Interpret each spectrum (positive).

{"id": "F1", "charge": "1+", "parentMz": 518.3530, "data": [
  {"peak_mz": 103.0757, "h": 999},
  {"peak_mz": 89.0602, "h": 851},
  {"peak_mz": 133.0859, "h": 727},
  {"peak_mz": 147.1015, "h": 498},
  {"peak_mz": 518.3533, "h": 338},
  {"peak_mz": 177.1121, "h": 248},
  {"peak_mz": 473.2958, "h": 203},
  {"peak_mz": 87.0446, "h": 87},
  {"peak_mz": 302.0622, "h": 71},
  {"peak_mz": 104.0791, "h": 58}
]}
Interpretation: Precursor loses C2H7N to 473.2958. Low-mass fragments fit 89.0602 C4H9O2+, 87.0446 C4H7O2+. Commonly read as 89.0602 (polyethylene glycol unit), though other structures fit. Formula candidates: C27H52NO6S+ (79% of fragment height). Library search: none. RT = 159 s

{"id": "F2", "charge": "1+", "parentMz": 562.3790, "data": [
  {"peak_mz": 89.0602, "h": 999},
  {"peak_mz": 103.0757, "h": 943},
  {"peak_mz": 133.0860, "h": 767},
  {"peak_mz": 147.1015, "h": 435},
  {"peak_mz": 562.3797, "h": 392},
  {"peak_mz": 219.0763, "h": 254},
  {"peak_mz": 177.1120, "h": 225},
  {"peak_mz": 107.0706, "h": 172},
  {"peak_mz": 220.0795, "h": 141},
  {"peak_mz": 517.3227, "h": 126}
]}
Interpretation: Tentative composition C25H56NO12+. RT = 164 s.
Assigned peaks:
  89.0602 = C4H9O2+
  103.0757 = C5H11O2+
  107.0706 = C4H11O3+
  133.0860 = C6H13O3+
  147.1015 = C7H15O3+
  177.1120 = C8H17O4+
  517.3227 = C23H49O12+
  562.3797 = C25H56NO12+ (precursor)

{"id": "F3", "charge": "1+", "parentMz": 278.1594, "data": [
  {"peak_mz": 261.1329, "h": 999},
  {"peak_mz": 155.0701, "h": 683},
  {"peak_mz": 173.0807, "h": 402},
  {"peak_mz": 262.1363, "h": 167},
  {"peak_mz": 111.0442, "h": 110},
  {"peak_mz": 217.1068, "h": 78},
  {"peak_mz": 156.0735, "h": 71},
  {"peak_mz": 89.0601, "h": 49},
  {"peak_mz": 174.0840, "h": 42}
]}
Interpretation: [M+NH4]+ of C12H20O6; best candidate, uncertain: 1,4,7,10-tetraoxacyclohexadecane-11,16-dione, O=C1CCCCC(=O)OCCOCCOCCO1. RT = 160 s.
Ranked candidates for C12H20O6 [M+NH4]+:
  1,4,7,10-tetraoxacyclohexadecane-11,16-dione, O=C1CCCCC(=O)OCCOCCOCCO1: 0.61
  none of these: 0.39
Assigned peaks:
  89.0601 = C4H9O2+
  111.0442 = C6H7O2+
  217.1068 = C10H17O5+
  261.1329 = C12H21O6+

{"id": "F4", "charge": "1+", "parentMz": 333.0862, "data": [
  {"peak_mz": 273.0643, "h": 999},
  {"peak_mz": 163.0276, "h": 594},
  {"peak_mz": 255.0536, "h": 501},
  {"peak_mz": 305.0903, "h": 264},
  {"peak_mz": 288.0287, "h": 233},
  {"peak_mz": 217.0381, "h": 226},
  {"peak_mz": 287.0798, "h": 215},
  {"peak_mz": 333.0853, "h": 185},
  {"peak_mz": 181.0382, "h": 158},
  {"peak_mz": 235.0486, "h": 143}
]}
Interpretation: Precursor loses CO to 305.0903, C2H7N to 288.0287, CH2O2 to 287.0798, C2H4O2 to 273.0643. Formula candidates: C11H17N4O6S+ (93% of fragment height). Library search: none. RT = 158 s

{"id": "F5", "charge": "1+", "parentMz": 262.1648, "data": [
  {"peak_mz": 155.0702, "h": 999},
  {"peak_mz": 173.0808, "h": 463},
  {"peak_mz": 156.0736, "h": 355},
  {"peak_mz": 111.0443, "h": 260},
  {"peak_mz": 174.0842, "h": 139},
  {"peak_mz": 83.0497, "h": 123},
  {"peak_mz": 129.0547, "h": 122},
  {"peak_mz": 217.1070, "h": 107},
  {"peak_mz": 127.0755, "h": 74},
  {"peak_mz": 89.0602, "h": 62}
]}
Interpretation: Tentative composition C12H24NO5+. A better scan would help confirm this. Some main peaks are unassigned, so the spectrum may be mixed. RT = 157 s

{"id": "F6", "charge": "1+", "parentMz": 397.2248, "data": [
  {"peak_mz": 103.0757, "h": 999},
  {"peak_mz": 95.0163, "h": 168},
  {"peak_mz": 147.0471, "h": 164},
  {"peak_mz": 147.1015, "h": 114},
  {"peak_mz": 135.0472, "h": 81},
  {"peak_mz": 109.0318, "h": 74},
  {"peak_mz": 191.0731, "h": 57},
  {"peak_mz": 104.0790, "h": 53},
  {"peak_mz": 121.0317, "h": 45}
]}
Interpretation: Formula candidates: C18H37O7S+ (88% of fragment height). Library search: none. RT = 163 s

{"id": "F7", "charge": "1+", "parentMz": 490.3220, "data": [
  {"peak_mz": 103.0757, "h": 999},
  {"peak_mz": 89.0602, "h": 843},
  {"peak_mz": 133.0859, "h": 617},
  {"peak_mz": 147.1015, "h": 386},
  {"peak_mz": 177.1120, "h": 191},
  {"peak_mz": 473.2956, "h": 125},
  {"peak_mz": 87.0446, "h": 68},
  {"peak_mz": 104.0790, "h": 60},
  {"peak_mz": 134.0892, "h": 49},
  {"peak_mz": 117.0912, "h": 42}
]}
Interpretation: Likely COCCOCCOCCOCCOCCOCCOCCOCCOCCOCCO (C21H44O11, [M+NH4]+). RT = 158 s.
Ranked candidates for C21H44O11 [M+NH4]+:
  COCCOCCOCCOCCOCCOCCOCCOCCOCCOCCO: 0.75
  none of these: 0.25
Assigned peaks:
  87.0446 = C4H7O2+
  89.0602 = C4H9O2+
  103.0757 = C5H11O2+
  117.0912 = C6H13O2+
  133.0859 = C6H13O3+
  147.1015 = C7H15O3+
  177.1120 = C8H17O4+
  473.2956 = C21H45O11+

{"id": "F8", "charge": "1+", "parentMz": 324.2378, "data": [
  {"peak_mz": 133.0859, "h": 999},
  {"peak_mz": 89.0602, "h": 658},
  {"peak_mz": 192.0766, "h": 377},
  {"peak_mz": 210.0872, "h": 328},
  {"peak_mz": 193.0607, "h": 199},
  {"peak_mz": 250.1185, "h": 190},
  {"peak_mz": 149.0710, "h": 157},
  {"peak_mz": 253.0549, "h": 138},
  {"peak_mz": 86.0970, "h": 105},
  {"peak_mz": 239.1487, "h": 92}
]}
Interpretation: Tentative composition C15H34NO6+. Another ion of the same compound would help confirm this. RT = 165 s.
Assigned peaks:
  86.0970 = C5H12N+
  89.0602 = C4H9O2+
  133.0859 = C6H13O3+
  239.1487 = C10H23O6+

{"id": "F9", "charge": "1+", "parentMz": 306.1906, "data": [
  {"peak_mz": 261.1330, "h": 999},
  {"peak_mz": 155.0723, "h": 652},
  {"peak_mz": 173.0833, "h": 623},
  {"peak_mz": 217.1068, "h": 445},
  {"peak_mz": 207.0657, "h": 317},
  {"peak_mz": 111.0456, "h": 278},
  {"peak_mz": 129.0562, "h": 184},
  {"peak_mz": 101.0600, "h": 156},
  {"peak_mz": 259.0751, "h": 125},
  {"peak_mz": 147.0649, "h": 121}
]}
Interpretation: Tentative composition C14H28NO6+. The call may need more than this one scan. RT = 160 s.
Assigned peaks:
  101.0600 = C5H9O2+
  111.0456 = C6H7O2+
  129.0562 = C6H9O3+
  147.0649 = C6H11O4+
  217.1068 = C10H17O5+
  261.1330 = C12H21O6+

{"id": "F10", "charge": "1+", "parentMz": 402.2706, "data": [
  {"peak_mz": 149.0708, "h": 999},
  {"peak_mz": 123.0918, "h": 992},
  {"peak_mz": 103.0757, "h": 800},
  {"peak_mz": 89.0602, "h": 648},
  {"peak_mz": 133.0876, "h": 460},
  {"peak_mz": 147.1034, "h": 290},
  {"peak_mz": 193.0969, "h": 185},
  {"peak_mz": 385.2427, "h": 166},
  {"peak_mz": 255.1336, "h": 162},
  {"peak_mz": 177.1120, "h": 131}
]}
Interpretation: C17H40NO9+; most likely C17H36O9 as [M+NH4]+. No structure assigned. RT = 160 s.
Ranked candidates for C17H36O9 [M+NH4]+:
  COCCOCCOCCOCCOCCOCCOCCOCCO: 0.30
  none of these: 0.70
Assigned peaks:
  89.0602 = C4H9O2+
  103.0757 = C5H11O2+
  133.0876 = C6H13O3+
  147.1034 = C7H15O3+
  177.1120 = C8H17O4+
  385.2427 = C17H37O9+

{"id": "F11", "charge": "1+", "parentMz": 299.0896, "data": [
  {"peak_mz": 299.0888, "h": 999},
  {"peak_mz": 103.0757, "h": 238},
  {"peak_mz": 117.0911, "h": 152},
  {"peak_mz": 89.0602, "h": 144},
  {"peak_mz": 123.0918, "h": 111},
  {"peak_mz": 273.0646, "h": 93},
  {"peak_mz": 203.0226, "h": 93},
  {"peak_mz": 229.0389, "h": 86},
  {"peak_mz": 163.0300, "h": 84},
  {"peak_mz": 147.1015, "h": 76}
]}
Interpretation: Tentative composition C12H20KO6+. Another ion of the same compound would help confirm this. RT = 161 s

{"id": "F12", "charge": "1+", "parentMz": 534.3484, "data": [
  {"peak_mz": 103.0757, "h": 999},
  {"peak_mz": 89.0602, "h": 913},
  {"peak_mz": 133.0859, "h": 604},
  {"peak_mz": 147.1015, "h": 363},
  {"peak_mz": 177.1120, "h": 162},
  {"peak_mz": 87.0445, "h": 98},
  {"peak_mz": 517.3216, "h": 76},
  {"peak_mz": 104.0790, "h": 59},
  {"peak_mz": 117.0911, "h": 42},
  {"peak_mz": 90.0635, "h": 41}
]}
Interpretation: Likely COCCOCCOCCOCCOCCOCCOCCOCCOCCOCCOCCO (C23H48O12, [M+NH4]+). RT = 164 s.
Ranked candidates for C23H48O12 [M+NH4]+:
  COCCOCCOCCOCCOCCOCCOCCOCCOCCOCCOCCO: 0.77
  none of these: 0.23
Assigned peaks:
  87.0445 = C4H7O2+
  89.0602 = C4H9O2+
  103.0757 = C5H11O2+
  117.0911 = C6H13O2+
  133.0859 = C6H13O3+
  147.1015 = C7H15O3+
  177.1120 = C8H17O4+
  517.3216 = C23H49O12+

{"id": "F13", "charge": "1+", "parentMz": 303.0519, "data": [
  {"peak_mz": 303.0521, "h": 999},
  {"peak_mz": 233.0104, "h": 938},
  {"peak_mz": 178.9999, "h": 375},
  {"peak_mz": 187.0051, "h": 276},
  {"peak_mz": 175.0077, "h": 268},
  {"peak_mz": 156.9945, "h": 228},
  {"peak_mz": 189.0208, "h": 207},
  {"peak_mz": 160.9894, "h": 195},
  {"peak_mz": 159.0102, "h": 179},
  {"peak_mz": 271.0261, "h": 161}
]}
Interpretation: Likely iron adduct ion: FeC11H19O6+. RT = 158 s

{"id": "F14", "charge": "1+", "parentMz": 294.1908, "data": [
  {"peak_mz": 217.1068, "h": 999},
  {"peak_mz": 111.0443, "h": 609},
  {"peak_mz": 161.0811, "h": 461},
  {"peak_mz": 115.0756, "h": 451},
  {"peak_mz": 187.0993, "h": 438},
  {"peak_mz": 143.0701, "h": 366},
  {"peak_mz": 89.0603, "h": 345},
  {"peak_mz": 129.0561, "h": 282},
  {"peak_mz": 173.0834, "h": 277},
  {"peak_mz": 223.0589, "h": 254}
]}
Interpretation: Tentative composition C13H28NO6+. RT = 157 s.
Assigned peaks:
  89.0603 = C4H9O2+
  111.0443 = C6H7O2+
  115.0756 = C6H11O2+
  129.0561 = C6H9O3+
  143.0701 = C7H11O3+
  161.0811 = C7H13O4+
  217.1068 = C10H17O5+

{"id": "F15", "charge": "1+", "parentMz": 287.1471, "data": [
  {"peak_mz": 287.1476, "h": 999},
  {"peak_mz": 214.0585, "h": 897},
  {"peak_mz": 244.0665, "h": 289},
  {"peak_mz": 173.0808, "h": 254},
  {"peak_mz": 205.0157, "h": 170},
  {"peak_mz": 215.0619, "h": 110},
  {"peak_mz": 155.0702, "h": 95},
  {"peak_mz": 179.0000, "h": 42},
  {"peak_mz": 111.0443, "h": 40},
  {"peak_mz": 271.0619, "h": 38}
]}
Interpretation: Tentative composition C13H20N4NaO2+. Another ion of the same compound would help confirm this. RT = 161 s.
Assigned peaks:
  111.0443 = C6H7O2+
  214.0585 = C9H9N3NaO2+
  287.1476 = C13H20N4NaO2+ (precursor)

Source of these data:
Species: Homo sapiens
MS platform: Q Exactive
Preparation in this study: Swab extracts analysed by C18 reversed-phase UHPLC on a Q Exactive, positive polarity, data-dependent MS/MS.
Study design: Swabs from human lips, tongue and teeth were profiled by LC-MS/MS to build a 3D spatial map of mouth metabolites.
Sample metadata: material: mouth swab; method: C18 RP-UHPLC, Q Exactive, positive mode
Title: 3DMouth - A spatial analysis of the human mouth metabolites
Keywords: Human, Swab, Mouth, Teeth
Repository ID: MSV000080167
